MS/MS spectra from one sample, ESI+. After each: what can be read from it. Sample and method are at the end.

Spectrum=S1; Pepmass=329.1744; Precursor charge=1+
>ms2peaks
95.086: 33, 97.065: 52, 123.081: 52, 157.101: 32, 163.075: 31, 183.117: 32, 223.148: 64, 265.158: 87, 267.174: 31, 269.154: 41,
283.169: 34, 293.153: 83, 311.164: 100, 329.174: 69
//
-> Ion formula C20H25O4+; adduct and structure open. Estimated probability 1.00. Observed at 7.1 min.
Annotated peaks: m/z 329.174 C20H25O4+ precursor; m/z 283.169 C19H23O2+ (CH2O2 lost); m/z 269.154 C18H21O2+ (C2H4O2 lost); m/z 267.174 C19H23O+ (CH2O3 lost); m/z 223.148 C17H19+ (C3H6O4 lost); m/z 183.117 C14H15+ (C6H10O4 lost); m/z 163.075 C10H11O2+ (C10H14O2 lost); m/z 157.101 C12H13+ (C8H12O4 lost); m/z 97.065 C6H9O+; m/z 95.086 C7H11+

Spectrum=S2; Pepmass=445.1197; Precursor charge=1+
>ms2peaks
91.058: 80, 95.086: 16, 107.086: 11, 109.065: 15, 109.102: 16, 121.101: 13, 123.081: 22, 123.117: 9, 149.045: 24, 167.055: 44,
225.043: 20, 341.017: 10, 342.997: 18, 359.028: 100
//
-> Tentative composition C20H26KN2O5S+. Estimated probability 0.79. Observed at 10.9 min.
Annotated peaks: m/z 225.043 C11H10KN2O+; m/z 149.045 C5H9O5+; m/z 123.117 C9H15+; m/z 109.102 C8H13+; m/z 109.065 C7H9O+; m/z 107.086 C8H11+; m/z 95.086 C7H11+; m/z 91.058 C4H11S+

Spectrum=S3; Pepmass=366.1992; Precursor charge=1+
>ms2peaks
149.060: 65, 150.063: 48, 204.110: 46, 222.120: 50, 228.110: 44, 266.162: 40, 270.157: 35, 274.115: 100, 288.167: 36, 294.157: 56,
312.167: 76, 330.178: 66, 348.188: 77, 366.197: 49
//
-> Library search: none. Formula: undetermined. Observed at 7.1 min.

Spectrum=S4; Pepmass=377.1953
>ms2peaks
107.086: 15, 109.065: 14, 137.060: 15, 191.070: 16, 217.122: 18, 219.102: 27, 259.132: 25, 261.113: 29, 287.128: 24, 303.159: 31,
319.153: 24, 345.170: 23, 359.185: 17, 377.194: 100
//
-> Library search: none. Candidate ion formulas, none certain: C21H29O6+ (score 0.89, explains 79%). Assuming C21H29O6+: fragments: 345.170 C20H25O5+, 303.159 C18H23O4+, 287.128 C17H19O4+, 261.113 C15H17O4+, 219.102 C13H15O3+, 217.122 C14H17O2+, 191.070 C11H11O3+, 137.060 C8H9O2+, 109.065 C7H9O+, 107.086 C8H11+. Mass differences fit H2O to 359.185, CH4O to 345.170. Observed at 6.8 min.

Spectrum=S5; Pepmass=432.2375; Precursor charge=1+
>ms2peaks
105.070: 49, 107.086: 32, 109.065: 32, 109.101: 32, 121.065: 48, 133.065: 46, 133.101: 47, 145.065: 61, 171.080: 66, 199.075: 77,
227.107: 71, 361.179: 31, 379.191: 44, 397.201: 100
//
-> C24H34NO6+; most likely C24H30O6 as [M+NH4]+. No structure assigned. Estimated probability 0.89. Observed at 8.4 min.
Annotated peaks: m/z 397.201 C24H29O5+ (H2O + NH3 lost); m/z 379.191 C24H27O4+ (2 H2O + NH3 lost); m/z 227.107 C15H15O2+; m/z 199.075 C13H11O2+; m/z 171.080 C12H11O+; m/z 145.065 C10H9O+; m/z 133.065 C9H9O+; m/z 121.065 C8H9O+; m/z 109.101 C8H13+; m/z 109.065 C7H9O+; m/z 107.086 C8H11+; m/z 105.070 C8H9+

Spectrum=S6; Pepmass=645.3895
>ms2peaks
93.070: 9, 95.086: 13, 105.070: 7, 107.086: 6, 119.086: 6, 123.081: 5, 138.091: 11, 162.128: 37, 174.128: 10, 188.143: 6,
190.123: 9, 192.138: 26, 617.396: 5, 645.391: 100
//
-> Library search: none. Candidate ion formulas, none certain: C39H53N2O6+ (score 0.67, explains 96%). The first would be C39H52N2O6 as [M+H]+. Assuming C39H53N2O6+: fragment formulas: 617.396 C38H53N2O5+, 192.138 C12H18NO+, 190.123 C12H16NO+, 188.143 C13H18N+, 174.128 C12H16N+, 162.128 C11H16N+, 138.091 C8H12NO+, 119.086 C9H11+, 107.086 C8H11+, 105.070 C8H9+, 95.086 C7H11+, 93.070 C7H9+. Mass differences fit CO to 617.396. Observed at 8.1 min.

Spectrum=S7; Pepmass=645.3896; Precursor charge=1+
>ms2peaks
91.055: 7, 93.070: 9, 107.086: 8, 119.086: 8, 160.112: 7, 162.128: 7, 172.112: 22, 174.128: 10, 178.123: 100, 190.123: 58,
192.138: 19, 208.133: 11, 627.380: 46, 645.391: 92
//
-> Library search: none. Candidate ion formulas, none certain: C39H53N2O6+ (score 0.80, explains 100%). The first would be C39H52N2O6 as [M+H]+. Assuming C39H53N2O6+: fragments: 627.380 C39H51N2O5+, 208.133 C12H18NO2+, 192.138 C12H18NO+, 190.123 C12H16NO+, 178.123 C11H16NO+, 174.128 C12H16N+, 172.112 C12H14N+, 162.128 C11H16N+, 160.112 C11H14N+, 119.086 C9H11+, 107.086 C8H11+, 93.070 C7H9+, 91.055 C7H7+. Mass differences fit H2O to 627.380. Observed at 7.3 min.

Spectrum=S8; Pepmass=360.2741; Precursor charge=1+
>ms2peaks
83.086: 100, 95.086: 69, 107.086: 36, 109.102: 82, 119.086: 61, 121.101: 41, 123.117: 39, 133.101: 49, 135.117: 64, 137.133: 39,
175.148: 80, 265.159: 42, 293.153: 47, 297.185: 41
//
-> C19H38NO5+; most likely C19H34O5 as [M+NH4]+. No structure assigned. Estimated probability 0.88. Observed at 10.2 min.
Annotated peaks: m/z 175.148 C13H19+ (C6H19NO5 lost); m/z 137.133 C10H17+; m/z 123.117 C9H15+; m/z 119.086 C9H11+; m/z 109.102 C8H13+; m/z 107.086 C8H11+; m/z 95.086 C7H11+; m/z 83.086 C6H11+

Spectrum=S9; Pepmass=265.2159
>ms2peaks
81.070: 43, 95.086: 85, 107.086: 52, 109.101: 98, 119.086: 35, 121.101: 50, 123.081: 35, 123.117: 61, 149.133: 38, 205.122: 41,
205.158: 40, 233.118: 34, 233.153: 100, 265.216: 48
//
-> Ion formula C17H29O2+; adduct and structure open. Estimated probability 0.99. Observed at 10.1 min.
Annotated peaks: m/z 265.216 C17H29O2+ precursor; m/z 205.158 C14H21O+ (C3H8O lost); m/z 149.133 C11H17+ (C6H12O2 lost); m/z 123.117 C9H15+ (C8H14O2 lost); m/z 119.086 C9H11+ (C8H18O2 lost); m/z 109.101 C8H13+ (C9H16O2 lost); m/z 107.086 C8H11+ (C9H18O2 lost); m/z 95.086 C7H11+ (C10H18O2 lost); m/z 81.070 C6H9+ (C11H20O2 lost)

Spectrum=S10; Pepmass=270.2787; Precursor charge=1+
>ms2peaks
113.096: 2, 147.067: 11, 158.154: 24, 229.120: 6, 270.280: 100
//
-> C17H36NO+; most likely C17H35NO as [M+H]+. No structure assigned. Estimated probability 0.78. Observed at 11.2 min.
Annotated peaks: m/z 270.280 C17H36NO+ precursor; m/z 158.154 C9H20NO+ (C8H16 lost); m/z 113.096 C7H13O+ (C10H23N lost)

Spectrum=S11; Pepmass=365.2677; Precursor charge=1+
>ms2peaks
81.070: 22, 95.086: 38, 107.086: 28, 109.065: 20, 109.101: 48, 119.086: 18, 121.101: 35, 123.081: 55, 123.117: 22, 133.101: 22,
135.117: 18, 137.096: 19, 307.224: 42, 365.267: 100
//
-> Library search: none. Formula: undetermined. Low-mass fragments fit 123.117 C9H15+, 119.086 C9H11+, 109.101 C8H13+, 109.065 C7H9O+, 107.086 C8H11+, 95.086 C7H11+, 81.070 C6H9+. Observed at 10.1 min.

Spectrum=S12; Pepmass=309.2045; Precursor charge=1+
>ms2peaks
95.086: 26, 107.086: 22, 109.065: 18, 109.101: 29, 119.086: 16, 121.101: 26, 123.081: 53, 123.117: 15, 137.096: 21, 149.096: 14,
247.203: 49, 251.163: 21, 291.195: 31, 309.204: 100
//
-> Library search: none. Formula: undetermined. Mass differences fit H2O to 291.195. Low-mass fragments fit 149.096 C10H13O+, 123.117 C9H15+, 119.086 C9H11+, 109.101 C8H13+, 109.065 C7H9O+, 107.086 C8H11+, 95.086 C7H11+. Observed at 8.5 min.

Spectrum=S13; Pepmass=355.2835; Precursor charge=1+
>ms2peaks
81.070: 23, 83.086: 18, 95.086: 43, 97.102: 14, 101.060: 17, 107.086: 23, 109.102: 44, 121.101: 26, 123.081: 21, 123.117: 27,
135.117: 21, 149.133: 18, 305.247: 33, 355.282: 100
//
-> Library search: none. Formula: undetermined. Low-mass fragments fit 149.133 C11H17+, 123.117 C9H15+, 109.102 C8H13+, 107.086 C8H11+, 101.060 C5H9O2+, 97.102 C7H13+, 95.086 C7H11+, 83.086 C6H11+, 81.070 C6H9+. Observed at 10.8 min.

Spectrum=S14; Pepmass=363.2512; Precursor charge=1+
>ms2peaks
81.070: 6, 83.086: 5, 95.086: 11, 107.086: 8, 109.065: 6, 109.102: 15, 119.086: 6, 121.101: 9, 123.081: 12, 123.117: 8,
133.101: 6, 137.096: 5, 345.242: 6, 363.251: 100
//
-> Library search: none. Formula: undetermined. Mass differences fit H2O to 345.242. Low-mass fragments fit 123.117 C9H15+, 119.086 C9H11+, 109.102 C8H13+, 109.065 C7H9O+, 107.086 C8H11+, 95.086 C7H11+, 83.086 C6H11+, 81.070 C6H9+. Observed at 10.2 min.

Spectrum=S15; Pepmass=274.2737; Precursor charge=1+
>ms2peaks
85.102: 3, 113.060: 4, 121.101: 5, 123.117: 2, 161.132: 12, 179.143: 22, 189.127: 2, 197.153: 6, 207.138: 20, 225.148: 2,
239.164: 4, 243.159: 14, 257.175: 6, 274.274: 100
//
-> Tentative composition C16H36NO2+. This spectrum alone may not be enough to confirm it. Observed at 9.0 min.

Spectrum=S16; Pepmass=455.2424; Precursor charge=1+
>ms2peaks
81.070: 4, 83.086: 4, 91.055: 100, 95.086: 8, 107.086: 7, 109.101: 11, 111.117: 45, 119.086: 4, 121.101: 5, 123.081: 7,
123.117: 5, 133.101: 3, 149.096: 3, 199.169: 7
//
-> Tentative composition C27H35O6+. Estimated probability 0.88. Observed at 11.0 min.
Annotated peaks: m/z 199.169 C12H23O2+; m/z 123.117 C9H15+; m/z 119.086 C9H11+; m/z 111.117 C8H15+; m/z 109.101 C8H13+; m/z 107.086 C8H11+; m/z 95.086 C7H11+; m/z 91.055 C7H7+; m/z 83.086 C6H11+; m/z 81.070 C6H9+

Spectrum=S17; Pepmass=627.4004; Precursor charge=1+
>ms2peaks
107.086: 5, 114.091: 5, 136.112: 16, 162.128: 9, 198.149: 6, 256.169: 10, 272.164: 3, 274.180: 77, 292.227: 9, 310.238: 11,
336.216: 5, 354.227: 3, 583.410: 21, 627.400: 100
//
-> C36H55N2O7+; most likely C36H54N2O7 as [M+H]+. No structure assigned. Estimated probability 0.87. Observed at 7.9 min.
Annotated peaks: m/z 627.400 C36H55N2O7+ precursor; m/z 583.410 C35H55N2O5+ (CO2 lost); m/z 310.238 C18H32NO3+; m/z 274.180 C17H24NO2+; m/z 256.169 C17H22NO+; m/z 198.149 C11H20NO2+; m/z 162.128 C11H16N+; m/z 136.112 C9H14N+; m/z 114.091 C6H12NO+; m/z 107.086 C8H11+

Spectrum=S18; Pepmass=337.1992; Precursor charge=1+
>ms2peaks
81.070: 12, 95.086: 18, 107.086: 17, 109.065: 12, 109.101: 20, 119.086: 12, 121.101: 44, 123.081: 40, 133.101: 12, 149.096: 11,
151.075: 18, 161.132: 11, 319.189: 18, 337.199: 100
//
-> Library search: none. Candidate ion formulas, none certain: C17H30NaO5+ (score 0.21, explains 100%). Mass differences fit H2O to 319.189. Low-mass fragments fit 161.132 C12H17+, 149.096 C10H13O+, 119.086 C9H11+, 109.101 C8H13+, 109.065 C7H9O+, 107.086 C8H11+, 95.086 C7H11+, 81.070 C6H9+. Observed at 8.6 min.

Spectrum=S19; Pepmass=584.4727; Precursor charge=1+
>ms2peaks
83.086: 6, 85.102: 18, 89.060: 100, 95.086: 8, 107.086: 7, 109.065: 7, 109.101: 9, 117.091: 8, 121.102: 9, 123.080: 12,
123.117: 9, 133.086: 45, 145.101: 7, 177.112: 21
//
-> C30H66NO9+; most likely C30H62O9 as [M+NH4]+. No structure assigned. Estimated probability 0.75. Observed at 11.2 min.
Chance of each structure for C30H62O9 [M+NH4]+: 0.38 CCCCCCCCCCCCCCOCCOCCOCCOCCOCCOCCOCCOCCO; 0.03 CCCCCCCCOCCOCCOCCOCCOCCOCCOCCOCCOCCCCCC; 0.59 none of these
Annotated peaks: m/z 177.112 C8H17O4+; m/z 123.117 C9H15+; m/z 117.091 C6H13O2+; m/z 109.101 C8H13+; m/z 109.065 C7H9O+; m/z 107.086 C8H11+; m/z 95.086 C7H11+; m/z 89.060 C4H9O2+; m/z 85.102 C6H13+; m/z 83.086 C6H11+

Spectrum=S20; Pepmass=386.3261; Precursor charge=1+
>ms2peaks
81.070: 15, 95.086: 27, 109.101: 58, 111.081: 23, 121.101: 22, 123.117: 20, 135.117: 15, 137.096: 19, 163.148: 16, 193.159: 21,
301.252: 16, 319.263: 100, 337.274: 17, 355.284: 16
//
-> Ion formula C22H44NO4+; adduct and structure open. Estimated probability 1.00. Observed at 10.9 min.
Annotated peaks: m/z 355.284 C21H39O4+ (CH5N lost); m/z 337.274 C21H37O3+ (CH7NO lost); m/z 193.159 C13H21O+ (C9H23NO3 lost); m/z 163.148 C12H19+; m/z 123.117 C9H15+; m/z 111.081 C7H11O+; m/z 109.101 C8H13+; m/z 95.086 C7H11+; m/z 81.070 C6H9+

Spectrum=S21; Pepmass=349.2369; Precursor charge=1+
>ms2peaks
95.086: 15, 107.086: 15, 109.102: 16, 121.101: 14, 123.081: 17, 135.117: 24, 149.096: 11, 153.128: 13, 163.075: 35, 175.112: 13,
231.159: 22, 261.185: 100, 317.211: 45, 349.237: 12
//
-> C21H33O4+; most likely C21H32O4 as [M+H]+. No structure assigned. Estimated probability 0.88. Observed at 11.1 min.
Annotated peaks: m/z 349.237 C21H33O4+ precursor; m/z 317.211 C20H29O3+ (CH4O lost); m/z 261.185 C17H25O2+ (C4H8O2 lost); m/z 231.159 C12H23O4+ (C9H10 lost); m/z 175.112 C12H15O+ (C9H18O3 lost); m/z 163.075 C10H11O2+ (C11H22O2 lost); m/z 153.128 C10H17O+ (C11H16O3 lost); m/z 149.096 C10H13O+; m/z 109.102 C8H13+; m/z 107.086 C8H11+; m/z 95.086 C7H11+

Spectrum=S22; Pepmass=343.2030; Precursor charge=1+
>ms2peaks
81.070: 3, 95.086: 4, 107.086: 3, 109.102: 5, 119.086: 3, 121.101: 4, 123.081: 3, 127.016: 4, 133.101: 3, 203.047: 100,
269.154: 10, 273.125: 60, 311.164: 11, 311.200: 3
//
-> C18H32O4P+; most likely C18H31O4P as [M+H]+. No structure assigned. Estimated probability 0.84. Observed at 10.8 min.
Chance of each structure for C18H31O4P [M+H]+: 0.20 CCC(C)(C)c1ccc(OP(=O)(OC)OC)c(C(C)(C)CC)c1 (in silico); 0.80 none of these
Annotated peaks: m/z 273.125 C13H22O4P+ (C5H10 lost); m/z 203.047 C8H12O4P+ (C10H20 lost); m/z 109.102 C8H13+; m/z 95.086 C7H11+

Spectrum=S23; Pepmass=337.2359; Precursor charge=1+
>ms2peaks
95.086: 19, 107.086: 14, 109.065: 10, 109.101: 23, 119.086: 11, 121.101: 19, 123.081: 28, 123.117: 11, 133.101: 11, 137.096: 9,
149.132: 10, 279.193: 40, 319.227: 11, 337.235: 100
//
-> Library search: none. Formula: undetermined. Mass differences fit H2O to 319.227. Low-mass fragments fit 149.132 C11H17+, 123.117 C9H15+, 119.086 C9H11+, 109.101 C8H13+, 109.065 C7H9O+, 107.086 C8H11+, 95.086 C7H11+. Observed at 9.5 min.

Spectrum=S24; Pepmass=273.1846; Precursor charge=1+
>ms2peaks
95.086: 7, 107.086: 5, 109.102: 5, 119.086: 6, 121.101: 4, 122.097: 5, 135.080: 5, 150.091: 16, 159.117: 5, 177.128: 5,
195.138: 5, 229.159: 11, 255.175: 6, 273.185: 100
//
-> Ion formula C18H25O2+; adduct and structure open. Estimated probability 1.00. Observed at 7.4 min.
Annotated peaks: m/z 273.185 C18H25O2+ precursor; m/z 255.175 C18H23O+ (H2O lost); m/z 229.159 C16H21O+ (C2H4O lost); m/z 195.138 C12H19O2+ (C6H6 lost); m/z 177.128 C12H17O+ (C6H8O lost); m/z 159.117 C12H15+ (C6H10O2 lost); m/z 119.086 C9H11+ (C9H14O2 lost); m/z 109.102 C8H13+ (C10H12O2 lost); m/z 107.086 C8H11+ (C10H14O2 lost); m/z 95.086 C7H11+ (C11H14O2 lost)

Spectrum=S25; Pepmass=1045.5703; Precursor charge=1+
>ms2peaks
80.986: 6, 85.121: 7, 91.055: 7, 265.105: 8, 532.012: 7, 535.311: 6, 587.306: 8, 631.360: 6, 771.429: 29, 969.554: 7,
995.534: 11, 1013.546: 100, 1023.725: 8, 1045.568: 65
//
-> Tentative composition C54H86NaO18+. Estimated probability 0.67. Observed at 10.3 min.
Annotated peaks: m/z 1045.568 C54H86NaO18+ precursor; m/z 1013.546 C53H82NaO17+ (CH4O lost); m/z 969.554 C52H82NaO15+ (C2H4O3 lost); m/z 771.429 C41H64NaO12+; m/z 631.360 C37H52NaO7+; m/z 587.306 C27H48NaO12+; m/z 265.105 C12H18NaO5+; m/z 91.055 C7H7+

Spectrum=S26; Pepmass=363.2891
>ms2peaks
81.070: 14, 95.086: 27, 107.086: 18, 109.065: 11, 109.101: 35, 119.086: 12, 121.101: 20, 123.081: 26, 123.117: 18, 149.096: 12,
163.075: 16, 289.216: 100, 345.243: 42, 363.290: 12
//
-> C23H39O3+; most likely C23H38O3 as [M+H]+. No structure assigned. Estimated probability 0.85. Observed at 10.9 min.
Annotated peaks: m/z 363.290 C23H39O3+ precursor; m/z 289.216 C19H29O2+ (C4H10O lost); m/z 163.075 C10H11O2+; m/z 149.096 C10H13O+; m/z 123.117 C9H15+; m/z 119.086 C9H11+; m/z 109.101 C8H13+; m/z 109.065 C7H9O+; m/z 107.086 C8H11+; m/z 95.086 C7H11+; m/z 81.070 C6H9+

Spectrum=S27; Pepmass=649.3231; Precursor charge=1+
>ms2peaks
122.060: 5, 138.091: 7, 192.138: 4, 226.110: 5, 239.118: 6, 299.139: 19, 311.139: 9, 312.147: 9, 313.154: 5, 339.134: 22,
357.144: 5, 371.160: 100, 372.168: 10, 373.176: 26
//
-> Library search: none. Candidate ion formulas, none certain: C35H45N4O8+ (score 0.18, explains 90%). Low-mass fragments fit 138.091 C8H12NO+, 122.060 C7H8NO+. Observed at 7.9 min.

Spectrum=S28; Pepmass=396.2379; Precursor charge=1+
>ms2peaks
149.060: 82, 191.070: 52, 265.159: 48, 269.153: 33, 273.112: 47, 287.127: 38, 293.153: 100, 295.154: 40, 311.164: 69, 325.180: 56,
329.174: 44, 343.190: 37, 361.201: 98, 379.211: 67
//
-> C21H34NO6+; most likely C21H30O6 as [M+NH4]+. No structure assigned. Observed at 8.6 min.

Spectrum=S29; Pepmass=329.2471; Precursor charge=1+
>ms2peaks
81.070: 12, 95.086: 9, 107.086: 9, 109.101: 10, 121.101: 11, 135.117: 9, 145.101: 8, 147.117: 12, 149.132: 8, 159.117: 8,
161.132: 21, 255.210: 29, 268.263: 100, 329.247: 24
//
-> Ion formula C22H33O2+; adduct and structure open. Observed at 9.7 min.

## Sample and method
Source given for the study: environmental samples
Instrument: Q Exactive
Material: seawater dissolved organic matter
Extract: PPL solid-phase extraction
Title: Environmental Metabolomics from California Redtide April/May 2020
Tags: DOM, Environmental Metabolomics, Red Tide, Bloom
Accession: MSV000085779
